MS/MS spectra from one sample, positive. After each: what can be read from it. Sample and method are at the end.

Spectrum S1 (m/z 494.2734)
477.2472 (15.9%) "C20H42ClO10+ (loss of NH3)", 477.1791 (8.0%), 459.2120 (5.1%), 459.1568 (8.0%), 441.2021 (5.5%)
441.1516 (4.2%), 431.1725 (4.7%), 413.1560 (6.7%), 323.1642 (3.2%), 239.1064 (7.7%)
221.1380 (3.9%), 195.0787 (36.5%) "C8H16ClO3+", 185.0967 (3.3%), 177.1129 (18.0%) "C8H17O4+", 163.0754 (3.2%)
153.0549 (3.2%), 151.0758 (3.2%), 151.0523 (66.5%) "C6H12ClO2+", 145.1014 (3.2%), 133.0861 (74.2%) "C6H13O3+"
117.0913 (4.0%) "C6H13O2+", 109.0652 (3.5%), 107.0260 (86.2%) "C4H8ClO+", 95.0492 (4.5%) "C6H7O+", 93.0701 (3.6%)
89.0599 (100.0%) "C4H9O2+", 87.0443 (7.5%) "C4H7O2+", 83.0494 (3.2%)
Call: Tentatively OCCOCCOCCOCCOCCOCCOCCOCCOCCOCCCl (C20H41ClO10, [M+NH4]+). Likely class: Organooxygen compounds. Estimated probability 0.65. Retention 330 s.
Ranked candidates for C20H41ClO10 [M+NH4]+: OCCOCCOCCOCCOCCOCCOCCOCCOCCOCCCl (65%) | not listed (35%)

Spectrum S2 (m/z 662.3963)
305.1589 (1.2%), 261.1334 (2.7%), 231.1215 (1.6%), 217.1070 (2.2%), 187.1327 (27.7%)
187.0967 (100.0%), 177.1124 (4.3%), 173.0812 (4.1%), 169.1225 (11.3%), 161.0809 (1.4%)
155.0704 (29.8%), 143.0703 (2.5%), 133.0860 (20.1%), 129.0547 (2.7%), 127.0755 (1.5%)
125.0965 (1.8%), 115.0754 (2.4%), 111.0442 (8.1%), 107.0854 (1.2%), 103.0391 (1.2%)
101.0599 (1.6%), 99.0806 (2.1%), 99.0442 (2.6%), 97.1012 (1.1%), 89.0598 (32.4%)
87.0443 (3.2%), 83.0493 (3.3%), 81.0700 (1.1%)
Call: Tentative formulas, best first: C29H60NO15+ (98% of fragment height). Top candidate: [M+NH4]+ of C29H56O15. Under C29H60NO15+: peaks explained: 187.1327 C10H19O3+, 187.0967 C9H15O4+, 177.1124 C8H17O4+, 173.0812 C8H13O4+, 169.1225 C10H17O2+, 155.0704 C8H11O3+, 133.0860 C6H13O3+, 111.0442 C6H7O2+, 89.0598 C4H9O2+. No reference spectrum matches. Retention 391 s.

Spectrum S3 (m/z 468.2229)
451.2038 (43.5%), 433.1884 (100.0%), 419.1739 (19.5%), 415.2168 (21.1%), 415.1722 (54.3%)
405.1972 (32.4%), 405.1523 (20.9%), 401.1596 (20.9%) "C22H25O7+ (loss of CH9NO2)", 397.1604 (26.5%), 387.1820 (55.6%)
373.1655 (33.3%) "C21H25O6+ (loss of C2H9NO3)", 369.1698 (41.5%) "C22H25O5+ (loss of CH9NO4)", 359.1464 (21.6%), 355.1540 (36.7%) "C21H23O5+", 341.1749 (31.5%) "C21H25O4+"
327.1595 (31.7%) "C20H23O4+", 313.1432 (22.9%), 309.1488 (23.6%) "C20H21O3+", 281.1534 (20.8%), 267.1375 (20.3%)
241.1226 (19.7%) "C16H17O2+", 229.1230 (20.7%) "C15H17O2+", 145.1014 (20.2%) "C11H13+", 135.0805 (19.6%) "C9H11O+", 119.0858 (25.3%) "C9H11+"
109.0649 (20.9%) "C7H9O+", 95.0493 (20.6%) "C6H7O+", 93.0700 (21.8%) "C7H9+"
Call: Ion C23H34NO9+, likely [M+NH4]+ of C23H30O9; structure open. Estimated probability 0.93. Retention 384 s.

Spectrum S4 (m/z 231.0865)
213.1271 (1.0%), 213.0914 (2.8%), 196.1415 (5.9%), 185.1324 (1.2%), 185.0444 (1.3%)
178.1309 (2.1%), 171.1168 (1.3%), 157.0998 (1.1%), 157.0498 (100.0%) "C7H9O4+ (loss of C3H6O2)", 157.0142 (5.6%) "C6H5O5+ (loss of C4H10O)"
150.1360 (1.3%), 139.0754 (1.2%), 139.0027 (10.8%), 138.0996 (1.3%), 133.0496 (47.6%) "C5H9O4+ (loss of C5H6O2)"
129.0183 (27.0%) "C5H5O4+", 122.1046 (1.2%), 121.1012 (1.5%), 115.0390 (5.7%) "C5H7O3+", 111.0078 (4.7%) "C5H3O3+"
105.0184 (21.8%) "C3H5O4+", 87.0078 (4.0%)
Call: Ion C10H15O6+, likely [M+H]+ of C10H14O6; structure open. Estimated probability 0.77. Retention 419 s.
Ranked candidates: 5-ethoxy-3-ethoxycarbonyl-3-hydroxy-5-oxopentanoic acid, CCOC(=O)CC(O)(CC(=O)O)C(=O)OCC as [M+H-H2O]+ (7%) | CCOC(=O)CC(=O)CC(=O)C(=O)OCC as [M+H]+ (in silico) (6%) | CCOC(=O)CC(O)(CC(=O)OCC)C(=O)O as [M+H-H2O]+ (5%) | not listed (82%)

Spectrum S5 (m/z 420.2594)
403.2325 (16.4%) "C20H35O8+ (loss of NH3)", 403.1756 (5.1%), 385.2025 (1.8%), 385.1624 (4.6%), 357.1689 (2.1%)
209.1172 (19.4%) "C12H17O3+ (*CCOCCOCCOc1ccccc1)", 191.1068 (2.3%), 177.1124 (9.3%) "C8H17O4+ (*CCOCCOCCOCCO)", 175.1107 (1.7%), 165.0912 (47.6%) "C10H13O2+ (*CCOCCOc1ccccc1)"
163.1123 (2.2%), 163.0757 (1.9%), 149.0963 (3.3%), 147.0806 (7.6%) "C10H11O+", 139.0754 (2.9%)
135.0803 (2.2%), 133.0860 (39.6%) "C6H13O3+ (*CCOCCOCCO)", 123.0804 (1.8%), 121.0649 (100.0%) "C8H9O+ (*CCOc1ccccc1)", 119.0856 (2.8%)
119.0492 (3.0%), 109.0647 (1.7%), 103.0544 (2.5%), 95.0493 (4.9%) "C6H7O+ (*Oc1ccccc1)", 93.0700 (17.6%) "C7H9+"
91.0543 (5.5%) "C7H7+", 89.0598 (60.9%) "C4H9O2+ (*CCOCCO)", 87.0442 (5.9%) "C4H7O2+"
Call: Likely OCCOCCOCCOCCOCCOCCOCCOc1ccccc1 (C20H34O8, [M+NH4]+). Estimated probability 0.78. Retention 410 s.
Ranked candidates for C20H34O8 [M+NH4]+: OCCOCCOCCOCCOCCOCCOCCOc1ccccc1 (78%) | not listed (22%)

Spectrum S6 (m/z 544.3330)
509.2970 (6.6%) "C24H45O11+ (loss of H2O + NH3)", 509.2076 (2.0%), 491.1856 (2.5%), 421.2419 (2.1%), 377.2182 (2.1%)
333.1919 (5.7%), 289.1652 (12.7%) "C14H25O6+", 245.1386 (16.4%) "C12H21O5+", 201.1123 (100.0%) "C10H17O4+", 183.1020 (6.4%) "C10H15O3+"
181.0865 (2.2%), 165.0911 (2.3%), 157.0864 (2.9%), 149.0962 (2.0%), 139.0754 (3.1%)
135.0807 (2.1%), 133.0861 (10.0%) "C6H13O3+", 121.0647 (2.7%), 119.0854 (2.0%), 111.0806 (4.6%) "C7H11O+"
109.0650 (2.9%), 107.0858 (2.3%), 99.0443 (3.3%), 95.0858 (2.9%), 95.0493 (3.0%)
93.0701 (2.9%), 89.0599 (15.6%) "C4H9O2+", 83.0857 (5.5%) "C6H11+"
Call: Tentatively O=C(CCCCCCC(=O)OCCOCCOCCOCCO)OCCOCCOCCOCCO (C24H46O12, [M+NH4]+). Estimated probability 0.60. Retention 371 s.
Ranked candidates for C24H46O12 [M+NH4]+: O=C(CCCCCCC(=O)OCCOCCOCCOCCO)OCCOCCOCCOCCO (60%) | not listed (40%)

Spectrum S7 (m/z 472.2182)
437.1856 (100.0%), 419.1707 (88.9%) "C22H27O8+ (loss of 2 H2O + NH3)", 409.1405 (26.6%), 405.1566 (32.6%), 401.1555 (44.9%)
391.1785 (62.4%), 391.1365 (26.6%), 387.1414 (25.1%), 377.1617 (41.3%), 373.1649 (54.6%) "C21H25O6+ (loss of CH9NO4)"
363.1426 (26.4%), 359.1487 (47.6%) "C20H23O6+", 355.1536 (26.5%) "C21H23O5+", 345.1702 (27.1%) "C20H25O5+", 345.1331 (30.4%) "C19H21O6+"
341.1382 (24.9%) "C20H21O5+", 331.1538 (34.7%) "C19H23O5+", 327.1594 (28.8%) "C20H23O4+", 313.1435 (37.5%) "C19H21O4+", 303.1230 (25.8%)
299.1280 (30.5%), 285.1486 (26.9%), 177.0913 (24.8%) "C11H13O2+", 173.0960 (26.5%) "C12H13O+", 133.1012 (24.4%) "C10H13+"
123.0806 (25.9%) "C8H11O+", 109.0649 (27.6%) "C7H9O+", 95.0492 (24.1%) "C6H7O+"
Call: Ion C22H34NO10+, likely [M+NH4]+ of C22H30O10; structure open. Estimated probability 0.96. Retention 351 s.

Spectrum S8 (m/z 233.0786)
233.0789 (100.0%) "C11H14NaO4+ precursor", 215.1435 (2.1%), 215.1065 (3.1%), 215.0706 (2.2%), 187.1120 (3.5%)
175.1120 (2.3%), 173.1326 (2.8%), 173.0964 (5.0%), 173.0600 (2.4%) "C11H9O2+ (loss of H5NaO2)", 165.0913 (2.0%) "C10H13O2+ (loss of CHNaO2)"
161.0812 (17.0%) "C7H13O4+ (loss of C4HNa)", 159.1171 (3.0%), 159.0806 (2.2%) "C11H11O+ (loss of H3NaO3)", 151.0755 (6.6%) "C9H11O2+ (loss of C2H3NaO2)", 147.0805 (2.2%) "C10H11O+ (loss of CH3NaO3)"
145.1015 (4.2%), 143.0704 (17.9%) "C7H11O3+ (loss of C4H3NaO)", 131.0858 (2.4%) "C10H11+", 129.0547 (9.0%) "C6H9O3+", 123.0806 (4.4%) "C8H11O+"
119.0856 (4.8%) "C9H11+", 115.0755 (15.1%) "C6H11O2+", 111.0442 (19.3%) "C6H7O2+", 105.0699 (2.8%) "C8H9+", 101.0598 (3.1%) "C5H9O2+"
97.0649 (5.1%) "C6H9O+", 95.0856 (3.5%) "C7H11+", 83.0494 (3.3%) "C5H7O+"
Call: Best ion formula, uncertain: C11H14NaO4+. Estimated probability 0.54. Retention 353 s.

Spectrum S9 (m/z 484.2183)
467.1974 (34.1%), 449.1833 (100.0%), 431.2134 (23.8%), 431.1659 (61.9%), 421.1934 (32.6%)
417.1563 (22.8%), 413.1538 (37.5%), 403.1772 (57.0%), 399.1424 (25.7%), 389.1627 (30.2%)
385.1650 (52.3%) "C22H25O6+ (loss of CH9NO4)", 371.1496 (51.2%) "C21H23O6+", 367.1545 (28.9%) "C22H23O5+", 357.1702 (37.4%) "C21H25O5+", 353.1391 (28.9%) "C21H21O5+"
343.1546 (35.0%) "C20H23O5+", 339.1596 (28.9%) "C21H23O4+", 325.1437 (31.8%) "C20H21O4+", 297.1492 (22.5%), 255.1380 (21.7%) "C17H19O2+"
241.1234 (21.9%) "C16H17O2+", 215.1076 (22.3%) "C14H15O2+", 147.0808 (22.8%) "C10H11O+", 133.1013 (22.1%) "C10H13+", 109.0648 (28.5%) "C7H9O+"
107.0856 (21.2%) "C8H11+", 95.0492 (27.5%) "C6H7O+", 89.0599 (33.8%) "C4H9O2+"
Call: Ion C23H34NO10+, likely [M+NH4]+ of C23H30O10; structure open. Estimated probability 0.89. Retention 347 s.

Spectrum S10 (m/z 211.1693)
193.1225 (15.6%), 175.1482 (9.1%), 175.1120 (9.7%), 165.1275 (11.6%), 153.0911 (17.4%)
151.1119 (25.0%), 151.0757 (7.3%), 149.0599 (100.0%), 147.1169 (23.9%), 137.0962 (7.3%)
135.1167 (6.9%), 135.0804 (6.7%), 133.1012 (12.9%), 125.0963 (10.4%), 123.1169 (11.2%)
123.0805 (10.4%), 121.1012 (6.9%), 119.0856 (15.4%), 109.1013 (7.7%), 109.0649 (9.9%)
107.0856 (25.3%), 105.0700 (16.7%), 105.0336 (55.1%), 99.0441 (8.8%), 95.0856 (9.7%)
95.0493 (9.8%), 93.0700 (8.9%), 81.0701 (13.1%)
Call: Ion C13H23O2+, likely [M+H]+ of C13H22O2; structure open. Retention 422 s.

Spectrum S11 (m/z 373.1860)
373.1869 (16.6%) "C18H29O8+ precursor", 356.1827 (2.4%), 355.1966 (2.7%), 338.1682 (4.2%), 245.1390 (4.7%) "C12H21O5+"
227.1268 (5.1%), 183.1019 (4.2%) "C10H15O3+", 173.0811 (100.0%) "C8H13O4+", 155.0705 (55.9%) "C8H11O3+", 149.0964 (2.4%)
147.0654 (4.6%) "C6H11O4+", 137.0597 (2.3%), 133.1014 (2.8%), 129.0547 (16.9%) "C6H9O3+", 127.0756 (5.2%) "C7H11O2+"
121.1013 (2.4%), 119.0858 (3.2%), 113.0601 (2.5%), 111.0442 (28.0%) "C6H7O2+", 109.0648 (3.2%)
107.0856 (2.8%), 105.0700 (2.5%), 101.0599 (10.8%) "C5H9O2+", 99.0440 (2.3%), 95.0856 (2.2%)
95.0490 (2.6%), 93.0701 (2.2%), 83.0494 (10.8%) "C5H7O+"
Call: Ion C18H29O8+, likely [M+H]+ of C18H28O8; structure open. Estimated probability 0.85. Retention 405 s.
Ranked candidates for C18H28O8 [M+H]+: O=C1CCCCC(=O)OCCOC(=O)CCCCC(=O)OCCCCO1 (in silico) (12%) | O=C1CCCCC(=O)OCCCCOC(=O)CCC(=O)OCCCCO1 (in silico) (3%) | not listed (85%)

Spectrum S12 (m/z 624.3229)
607.2997 (1.8%), 413.1789 (1.1%), 369.1543 (2.7%), 325.1285 (8.4%) "C16H21O7+", 281.1022 (89.4%) "C14H17O6+"
255.0862 (3.4%), 237.0759 (83.3%) "C12H13O5+", 193.0497 (100.0%) "C10H9O4+", 177.1123 (4.4%) "C8H17O4+", 149.0235 (16.9%) "C8H5O3+"
133.0860 (22.3%) "C6H13O3+", 95.0492 (1.1%), 89.0598 (36.0%) "C4H9O2+", 87.0442 (2.7%)
Call: [M+NH4]+ of C28H46O14; a weak lead is O=C(OCCOCCOCCOCCOCCO)c1ccc(C(=O)OCCOCCOCCOCCOCCO)cc1 or something close to it. Estimated probability 0.51. Retention 371 s.
Ranked candidates for C28H46O14 [M+NH4]+: O=C(OCCOCCOCCOCCOCCO)c1ccc(C(=O)OCCOCCOCCOCCOCCO)cc1 (33%) | O=C(OCCOCCOCCOCCOCCO)c1ccccc1C(=O)OCCOCCOCCOCCOCCO (in silico) (4%) | not listed (63%)

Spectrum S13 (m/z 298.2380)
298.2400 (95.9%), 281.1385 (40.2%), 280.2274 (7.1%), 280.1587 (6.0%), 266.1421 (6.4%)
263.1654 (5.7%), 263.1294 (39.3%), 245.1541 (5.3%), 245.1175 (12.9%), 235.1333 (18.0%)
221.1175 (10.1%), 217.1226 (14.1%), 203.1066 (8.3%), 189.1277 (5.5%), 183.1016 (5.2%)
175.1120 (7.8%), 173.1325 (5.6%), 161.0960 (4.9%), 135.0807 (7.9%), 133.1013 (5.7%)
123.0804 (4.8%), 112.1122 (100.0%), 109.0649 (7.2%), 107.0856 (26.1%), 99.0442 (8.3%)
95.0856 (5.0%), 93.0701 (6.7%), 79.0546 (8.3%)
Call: By mass alone: 112.1122 C7H14N+, 109.0649 C7H9O+, 107.0856 C8H11+, 99.0442 C5H7O2+, 95.0856 C7H11+, 93.0701 C7H9+, 79.0546 C6H7+. No confident formula. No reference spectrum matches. Retention 361 s.

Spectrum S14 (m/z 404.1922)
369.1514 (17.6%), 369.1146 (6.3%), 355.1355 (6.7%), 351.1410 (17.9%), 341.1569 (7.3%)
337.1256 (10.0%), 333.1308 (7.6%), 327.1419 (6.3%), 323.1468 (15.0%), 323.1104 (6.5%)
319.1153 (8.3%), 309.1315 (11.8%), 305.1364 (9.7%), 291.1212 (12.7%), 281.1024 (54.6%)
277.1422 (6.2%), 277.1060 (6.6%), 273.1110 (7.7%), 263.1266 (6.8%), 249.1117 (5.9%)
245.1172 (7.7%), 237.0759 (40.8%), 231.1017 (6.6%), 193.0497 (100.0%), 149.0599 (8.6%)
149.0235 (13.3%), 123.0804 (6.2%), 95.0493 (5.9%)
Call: Best ion formula, uncertain: C18H30NO9+. Another ion of the same compound would help confirm this. Retention 331 s.

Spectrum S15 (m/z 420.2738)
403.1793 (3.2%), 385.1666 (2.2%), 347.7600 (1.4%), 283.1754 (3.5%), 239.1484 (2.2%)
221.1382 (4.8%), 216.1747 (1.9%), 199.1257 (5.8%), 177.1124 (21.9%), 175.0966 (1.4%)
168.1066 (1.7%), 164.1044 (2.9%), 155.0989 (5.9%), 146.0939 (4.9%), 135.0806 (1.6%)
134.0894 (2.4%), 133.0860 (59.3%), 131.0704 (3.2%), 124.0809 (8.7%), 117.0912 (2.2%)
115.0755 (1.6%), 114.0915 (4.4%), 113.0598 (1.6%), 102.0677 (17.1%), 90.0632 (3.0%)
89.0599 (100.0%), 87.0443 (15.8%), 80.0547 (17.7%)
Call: By mass alone: 133.0860 C6H13O3+, 89.0599 C4H9O2+, 87.0443 C4H7O2+. Possible markers: 133.0860 (polyethylene glycol unit), 89.0599 (polyethylene glycol unit). Tentative formulas, best first: C24H38NO5+ (65% of fragment height). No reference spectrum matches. Retention 355 s.

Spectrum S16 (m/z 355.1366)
355.1360 (100.0%) "C15H24NaO8+ precursor", 338.1671 (13.3%), 337.1648 (6.2%), 320.1566 (14.5%), 319.1538 (7.4%)
292.1618 (6.5%), 291.1588 (7.6%), 277.1436 (7.1%), 259.1326 (7.9%), 231.1386 (7.4%)
217.1225 (7.6%) "C14H17O2+", 209.0785 (6.2%) "C9H14NaO4+", 187.0961 (7.0%) "C9H15O4+", 183.0633 (18.5%) "C7H12NaO4+", 173.0961 (5.9%) "C12H13O+"
169.0474 (9.7%) "C6H10NaO4+", 161.0958 (5.8%) "C11H13O+", 149.0962 (5.9%) "C10H13O+", 145.0863 (7.6%) "C7H13O3+", 135.0804 (6.1%) "C9H11O+"
133.1014 (6.8%) "C10H13+", 123.0806 (6.2%) "C8H11O+", 121.1014 (6.6%) "C9H13+", 119.0858 (5.9%) "C9H11+", 109.0649 (8.1%) "C7H9O+"
107.0857 (7.2%) "C8H11+", 93.0699 (6.5%) "C7H9+", 81.0702 (5.9%) "C6H9+"
Call: Best ion formula, uncertain: C15H24NaO8+. Estimated probability 0.54. Retention 420 s.

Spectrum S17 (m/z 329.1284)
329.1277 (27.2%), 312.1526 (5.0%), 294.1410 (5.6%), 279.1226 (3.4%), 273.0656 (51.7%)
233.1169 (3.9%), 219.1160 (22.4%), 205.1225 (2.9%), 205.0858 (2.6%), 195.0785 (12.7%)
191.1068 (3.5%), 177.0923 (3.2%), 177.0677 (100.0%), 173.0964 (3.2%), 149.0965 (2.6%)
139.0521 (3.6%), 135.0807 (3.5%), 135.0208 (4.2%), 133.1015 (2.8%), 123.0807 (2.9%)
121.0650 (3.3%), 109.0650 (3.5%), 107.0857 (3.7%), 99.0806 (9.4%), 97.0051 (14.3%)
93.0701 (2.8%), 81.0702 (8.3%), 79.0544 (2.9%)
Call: Losses from the precursor: C4H8 to 273.0656. By mass alone: 99.0806 C6H11O+, 81.0702 C6H9+. No confident formula. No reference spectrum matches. Retention 362 s.

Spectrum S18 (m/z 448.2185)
431.1786 (1.7%), 413.1949 (1.4%), 395.1779 (1.5%), 381.1611 (1.1%), 377.1603 (1.0%)
363.1449 (1.0%), 335.1505 (1.1%), 325.1289 (1.8%), 317.1386 (1.0%), 281.1023 (19.8%)
237.0761 (55.0%) "C12H13O5+", 193.0498 (100.0%) "C10H9O4+", 173.0962 (1.0%), 167.0704 (1.1%), 149.0236 (11.0%) "C8H5O3+"
135.0805 (2.2%), 133.0861 (2.8%), 123.0805 (1.0%), 109.0650 (1.4%), 95.0492 (1.5%)
89.0599 (5.3%) "C4H9O2+"
Call: [M+NH4]+ of C20H30O10; a weak lead is O=C(OCCOCCOCCO)c1ccc(C(=O)OCCOCCOCCO)cc1 or something close to it. Estimated probability 0.51. Retention 341 s.
Ranked candidates for C20H30O10 [M+NH4]+: O=C(OCCOCCOCCO)c1ccc(C(=O)OCCOCCOCCO)cc1 (18%) | O=C(OCCOCCOCCO)c1ccccc1C(=O)OCCOCCOCCO (15%) | not listed (67%)

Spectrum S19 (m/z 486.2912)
451.2069 (8.6%), 451.1521 (3.6%), 433.1907 (10.0%), 419.1776 (3.9%), 415.1733 (4.4%)
405.1980 (5.6%), 405.1442 (3.4%), 391.1810 (3.8%), 391.1334 (3.5%), 387.1848 (3.8%)
373.1671 (5.5%), 369.1706 (3.5%), 327.1604 (3.8%), 187.1330 (100.0%) "C10H19O3+", 187.0969 (70.9%) "C9H15O4+"
173.0966 (4.1%) "C12H13O+", 173.0814 (5.0%) "C8H13O4+", 169.1224 (7.7%) "C10H17O2+", 167.0711 (3.6%), 155.0705 (20.7%) "C8H11O3+"
133.0861 (11.9%) "C6H13O3+", 111.0442 (5.8%) "C6H7O2+", 109.0648 (5.2%) "C7H9O+", 107.0857 (4.6%) "C8H11+", 99.0441 (5.1%) "C5H7O2+"
95.0492 (3.6%), 89.0599 (18.0%) "C4H9O2+", 83.0494 (4.1%) "C5H7O+"
Call: Ion C21H44NO11+, likely [M+NH4]+ of C21H40O11; structure open. This scan alone may not settle the call. Estimated probability 0.93. Retention 366 s.

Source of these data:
Source given for the study: environmental samples
Instrument: Q Exactive
Study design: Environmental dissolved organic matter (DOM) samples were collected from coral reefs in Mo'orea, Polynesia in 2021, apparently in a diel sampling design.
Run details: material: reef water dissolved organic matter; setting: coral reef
Title: Moorea2021 Diel PearlJam Recharge
Tags: Coral reefs, DOM
Accession: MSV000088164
